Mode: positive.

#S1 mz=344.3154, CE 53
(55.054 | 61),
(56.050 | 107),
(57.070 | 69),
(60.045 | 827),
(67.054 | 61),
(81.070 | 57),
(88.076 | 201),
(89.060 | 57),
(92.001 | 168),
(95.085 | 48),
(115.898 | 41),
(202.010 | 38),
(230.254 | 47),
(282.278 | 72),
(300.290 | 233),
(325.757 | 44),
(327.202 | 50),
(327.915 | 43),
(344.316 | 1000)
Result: Best ion formula, uncertain: C20H42NO3+. Retention 4.4 min.
Assigned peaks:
344.316 C20H42NO3+ (precursor)
300.290 C18H38NO2+ (C2H4O lost)
95.085 C7H11+
88.076 C4H10NO+
81.070 C6H9+
67.054 C5H7+
60.045 C2H6NO+
57.070 C4H9+
56.050 C3H6N+
55.054 C4H7+
Chance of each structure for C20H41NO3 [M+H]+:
4-(hydroxymethyl)-2-methyl-6-tetradecyl-1,3-oxazinan-5-ol, CCCCCCCCCCCCCCC1OC(C)NC(CO)C1O, p=0.07
not listed, p=0.93

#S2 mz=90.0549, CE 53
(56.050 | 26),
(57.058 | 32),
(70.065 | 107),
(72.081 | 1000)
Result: Composition C3H8NO2+; not identified further. Much of the strong signal is not assigned to this ion. The spectrum may be mixed. Retention 4.4 min.

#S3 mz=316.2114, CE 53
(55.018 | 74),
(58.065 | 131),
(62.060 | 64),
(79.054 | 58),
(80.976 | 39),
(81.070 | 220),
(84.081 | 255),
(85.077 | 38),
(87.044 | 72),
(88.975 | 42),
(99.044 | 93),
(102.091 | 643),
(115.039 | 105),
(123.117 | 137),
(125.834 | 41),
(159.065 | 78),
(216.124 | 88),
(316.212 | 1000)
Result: Likely formula C16H29NO5 ([M+H]+, ion C16H30NO5+). Retention 4.4 min.
Assigned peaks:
316.212 C16H30NO5+ (precursor)
216.124 C10H18NO4+ (C6H12O lost)
159.065 C7H11O4+ (C9H19NO lost)
123.117 C9H15+ (C7H15NO5 lost)
115.039 C5H7O3+
102.091 C5H12NO+
99.044 C5H7O2+
87.044 C4H7O2+
84.081 C5H10N+
81.070 C6H9+
79.054 C6H7+
62.060 C2H8NO+
58.065 C3H8N+
55.018 C3H3O+
Chance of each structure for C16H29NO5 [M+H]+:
COC(=O)CCC(=O)OCCN1C(C)(C)CC(O)CC1(C)C, p=0.18
COC(=O)CCC(=O)OC1CC(C)(C)N(CCO)C(C)(C)C1 (in silico), p=0.08
C=C(CC(=O)OC)OOCCN1C(C)(C)CC(O)CC1(C)C, p=0.06
not listed, p=0.68

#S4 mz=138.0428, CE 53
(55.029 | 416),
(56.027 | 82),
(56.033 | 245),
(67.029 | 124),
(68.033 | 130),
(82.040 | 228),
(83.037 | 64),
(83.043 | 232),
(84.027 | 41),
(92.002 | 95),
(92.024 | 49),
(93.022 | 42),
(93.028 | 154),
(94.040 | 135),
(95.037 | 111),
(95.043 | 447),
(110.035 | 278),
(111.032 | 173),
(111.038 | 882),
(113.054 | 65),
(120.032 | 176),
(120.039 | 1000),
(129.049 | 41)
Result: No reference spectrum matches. No confident formula. By mass alone: 110.035 C4H4N3O+, 94.040 C4H4N3+, 82.040 C3H4N3+, 67.029 C3H3N2+, 55.029 C2H3N2+. The spectrum may be mixed. Retention 4.5 min.

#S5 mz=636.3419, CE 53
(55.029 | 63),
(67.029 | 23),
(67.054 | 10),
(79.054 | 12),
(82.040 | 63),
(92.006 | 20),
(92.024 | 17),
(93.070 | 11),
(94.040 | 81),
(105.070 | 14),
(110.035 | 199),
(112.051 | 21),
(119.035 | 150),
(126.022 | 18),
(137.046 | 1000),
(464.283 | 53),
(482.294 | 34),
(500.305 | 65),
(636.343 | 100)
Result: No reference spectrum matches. Tentative formulas, best first: C32H43FN9O4+ (100% of fragment height). By mass alone: 137.046 C5H5N4O+, 119.035 C5H3N4+, 110.035 C4H4N3O+, 94.040 C4H4N3+, 82.040 C3H4N3+, 55.029 C2H3N2+. Retention 4.5 min.

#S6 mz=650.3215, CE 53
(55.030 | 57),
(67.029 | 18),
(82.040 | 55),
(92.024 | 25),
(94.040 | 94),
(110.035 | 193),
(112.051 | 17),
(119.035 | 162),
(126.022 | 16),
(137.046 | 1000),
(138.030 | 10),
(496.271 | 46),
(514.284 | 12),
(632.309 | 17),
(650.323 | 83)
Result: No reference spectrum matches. Tentative formulas, best first: C31H48N5O8S+ (97% of fragment height). By mass alone: 137.046 C5H5N4O+, 119.035 C5H3N4+, 110.035 C4H4N3O+, 94.040 C4H4N3+, 82.040 C3H4N3+, 55.030 C2H3N2+. Retention 4.5 min.

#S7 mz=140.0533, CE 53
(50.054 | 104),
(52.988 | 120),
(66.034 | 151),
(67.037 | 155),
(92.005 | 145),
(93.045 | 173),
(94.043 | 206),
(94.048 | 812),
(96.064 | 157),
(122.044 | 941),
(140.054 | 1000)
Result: Best ion formula, uncertain: C6H7N2O2+. The selected precursor is its M+1 isotope peak. Retention 4.5 min.

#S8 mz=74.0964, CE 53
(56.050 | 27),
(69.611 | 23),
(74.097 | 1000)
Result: Composition C4H12N+; not identified further. A better scan would help confirm this. Retention 4.5 min.

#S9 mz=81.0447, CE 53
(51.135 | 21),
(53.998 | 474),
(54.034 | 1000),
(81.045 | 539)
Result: Likely formula C4H4N2 ([M+H]+, ion C4H5N2+). Retention 4.6 min.
Assigned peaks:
81.045 C4H5N2+ (precursor)
54.034 C3H4N+ (HCN lost)
Chance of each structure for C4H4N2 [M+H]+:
Pyrimidine, c1cncnc1, p=0.29
Pyridazine, c1ccnnc1, p=0.07
Pyrazine, c1cnccn1, p=0.07
not listed, p=0.57

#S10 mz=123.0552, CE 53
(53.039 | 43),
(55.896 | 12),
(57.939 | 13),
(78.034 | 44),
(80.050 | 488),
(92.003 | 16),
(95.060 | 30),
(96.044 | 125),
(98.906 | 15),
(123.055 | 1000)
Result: Likely Nicotinamide, NC(=O)c1cccnc1 or a close isomer (C6H6N2O, [M+H]+). Class: Pyridines and derivatives. Retention 4.6 min.
Assigned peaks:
123.055 C6H7N2O+ (precursor)
96.044 C5H6NO+ (HCN lost)
95.060 C5H7N2+ (CO lost)
80.050 C5H6N+ (HNCO lost)
78.034 C5H4N+ (CH3NO lost)
53.039 C4H5+ (C2H2N2O lost)
Chance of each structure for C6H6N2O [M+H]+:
Nicotinamide, NC(=O)c1cccnc1, p=0.45
not listed, p=0.55

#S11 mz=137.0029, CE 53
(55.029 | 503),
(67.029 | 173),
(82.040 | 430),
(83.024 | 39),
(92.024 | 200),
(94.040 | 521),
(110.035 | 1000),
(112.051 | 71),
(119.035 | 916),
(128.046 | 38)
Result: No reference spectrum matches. No confident formula. By mass alone: 92.024 C4H2N3+, 55.029 C2H3N2+. The spectrum may be mixed. Retention 4.6 min.

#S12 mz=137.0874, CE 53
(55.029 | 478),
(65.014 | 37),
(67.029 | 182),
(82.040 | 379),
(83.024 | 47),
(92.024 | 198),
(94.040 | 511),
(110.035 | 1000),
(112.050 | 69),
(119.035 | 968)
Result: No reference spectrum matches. No confident formula. The spectrum may be mixed. Retention 4.6 min.

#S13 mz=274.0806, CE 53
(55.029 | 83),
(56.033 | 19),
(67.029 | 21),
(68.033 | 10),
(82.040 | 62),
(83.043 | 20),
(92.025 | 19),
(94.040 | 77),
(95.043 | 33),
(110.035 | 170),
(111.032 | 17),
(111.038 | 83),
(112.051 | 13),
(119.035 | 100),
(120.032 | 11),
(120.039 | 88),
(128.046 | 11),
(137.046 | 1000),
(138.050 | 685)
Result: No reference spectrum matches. No confident formula. By mass alone: 137.046 C5H5N4O+, 119.035 C5H3N4+, 110.035 C4H4N3O+, 94.040 C4H4N3+, 82.040 C3H4N3+, 55.029 C2H3N2+. The spectrum may be mixed. Retention 4.6 min.

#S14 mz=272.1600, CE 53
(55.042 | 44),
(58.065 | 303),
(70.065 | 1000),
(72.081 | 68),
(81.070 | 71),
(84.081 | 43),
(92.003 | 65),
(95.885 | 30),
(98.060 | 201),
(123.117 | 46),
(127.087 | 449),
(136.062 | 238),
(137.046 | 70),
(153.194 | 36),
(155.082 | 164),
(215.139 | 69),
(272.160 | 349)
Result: [M+H]+ of C12H21N3O4; a weak lead is Gly-Pro-Val, CC(C)C(NC(=O)C1CCCN1C(=O)CN)C(=O)O or something close to it. Retention 4.6 min.
Assigned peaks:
272.160 C12H22N3O4+ (precursor)
215.139 C10H19N2O3+ (C2H3NO lost)
155.082 C7H11N2O2+ (C5H11NO2 lost)
127.087 C6H11N2O+ (C6H11NO3 lost)
123.117 C9H15+ (C3H7N3O4 lost)
98.060 C5H8NO+ (C7H14N2O3 lost)
84.081 C5H10N+ (C7H12N2O4 lost)
81.070 C6H9+ (C6H13N3O4 lost)
72.081 C4H10N+
70.065 C4H8N+
58.065 C3H8N+
Chance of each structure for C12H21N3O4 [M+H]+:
Gly-Pro-Val, CC(C)C(NC(=O)C1CCCN1C(=O)CN)C(=O)O, p=0.54
not listed, p=0.46

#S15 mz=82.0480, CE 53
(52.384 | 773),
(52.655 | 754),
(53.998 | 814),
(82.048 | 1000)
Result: Composition C4H5N2+; not identified further. The selected precursor is its M+1 isotope peak. Retention 4.6 min.

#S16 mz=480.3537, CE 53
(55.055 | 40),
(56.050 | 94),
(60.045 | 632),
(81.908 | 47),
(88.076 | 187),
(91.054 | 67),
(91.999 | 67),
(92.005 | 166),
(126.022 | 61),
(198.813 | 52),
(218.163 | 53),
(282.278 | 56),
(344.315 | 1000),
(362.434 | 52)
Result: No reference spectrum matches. Tentative formulas, best first: C24H50NO8+ (59% of fragment height). If C24H50NO8+: main product ions: 344.315 C20H42NO3+, 91.054 C7H7+, 55.055 C4H7+. Retention 4.6 min.

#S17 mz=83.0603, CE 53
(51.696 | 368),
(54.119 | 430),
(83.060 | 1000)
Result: Composition C4H7N2+; not identified further. A better scan would help confirm this. Retention 4.6 min.

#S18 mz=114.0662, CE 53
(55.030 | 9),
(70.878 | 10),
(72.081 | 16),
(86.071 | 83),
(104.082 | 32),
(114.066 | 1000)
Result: Likely formula C4H7N3O ([M+H]+, ion C4H8N3O+). Retention 4.6 min.
Assigned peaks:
114.066 C4H8N3O+ (precursor)
86.071 C3H8N3+ (CO lost)
55.030 C2H3N2+ (C2H5NO lost)
Chance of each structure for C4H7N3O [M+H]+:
Creatinine, Cn1cc(O)nc1N, p=0.12
not listed, p=0.88

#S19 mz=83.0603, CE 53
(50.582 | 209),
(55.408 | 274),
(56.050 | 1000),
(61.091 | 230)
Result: Likely formula C4H6N2 ([M+H]+, ion C4H7N2+). A better scan would help confirm this. Retention 4.6 min.
Assigned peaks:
56.050 C3H6N+ (HCN lost)
Chance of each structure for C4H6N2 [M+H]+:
Fomepizole, Cc1cn[nH]c1, p=0.33
1-Methylimidazole, Cn1ccnc1, p=0.06
not listed, p=0.61

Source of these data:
Instrument: Thermo Q Exactive Orbitrap
Run type: pooled QC
Sample metadata: material: Duodenum; sample source: Quality Control; treatment group: Quality Control
Title: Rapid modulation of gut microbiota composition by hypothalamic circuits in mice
